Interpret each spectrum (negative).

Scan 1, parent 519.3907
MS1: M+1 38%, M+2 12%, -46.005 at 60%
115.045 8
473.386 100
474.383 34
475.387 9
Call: Best ion formula, uncertain: C28H55O8-. A better scan would help confirm this. Retention 638 s.
Peak assignments: 473.386 = C27H53O6- (loss of CH2O2)

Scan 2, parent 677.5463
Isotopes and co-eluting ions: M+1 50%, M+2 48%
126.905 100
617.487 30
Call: Reads as inorganic or metal-containing ion. A better scan would help confirm this. Retention 640 s.

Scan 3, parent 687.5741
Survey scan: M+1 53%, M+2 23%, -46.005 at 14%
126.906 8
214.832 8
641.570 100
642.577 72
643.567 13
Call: Reads as inorganic or metal-containing ion. Retention 642 s.

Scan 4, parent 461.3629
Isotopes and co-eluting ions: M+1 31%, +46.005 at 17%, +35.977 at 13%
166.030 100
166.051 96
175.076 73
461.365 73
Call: Best ion formula, uncertain: C29H49O4-. A better scan would help confirm this. Some main peaks are unassigned, so the spectrum may be mixed. Retention 644 s.

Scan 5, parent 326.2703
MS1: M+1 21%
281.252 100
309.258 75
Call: Ion formula C19H36NO3-; adduct and structure open. A better scan would help confirm this. Some main peaks are unassigned, so the spectrum may be mixed. Retention 646 s.

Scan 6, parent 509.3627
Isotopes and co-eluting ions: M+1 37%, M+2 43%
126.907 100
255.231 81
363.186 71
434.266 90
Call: Best ion formula, uncertain: C27H54ClO6-. This ion alone may not settle the call. Some main peaks are unassigned, so the spectrum may be mixed. Retention 648 s.

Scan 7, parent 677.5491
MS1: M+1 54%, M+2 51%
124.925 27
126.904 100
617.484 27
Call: Reads as inorganic or metal-containing ion. A better scan would help confirm this. Retention 648 s.

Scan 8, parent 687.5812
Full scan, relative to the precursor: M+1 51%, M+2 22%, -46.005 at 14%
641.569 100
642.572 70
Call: Reads as inorganic or metal-containing ion. Retention 648 s.

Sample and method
Organism or sample type: Asparagopsis taxiformis
Mass spectrometer: Bruker timsTOF
Sample metadata: sampling year: 2021; time: Fall; material: gametophyte thalli; sample source: sample; temp: 27
Study: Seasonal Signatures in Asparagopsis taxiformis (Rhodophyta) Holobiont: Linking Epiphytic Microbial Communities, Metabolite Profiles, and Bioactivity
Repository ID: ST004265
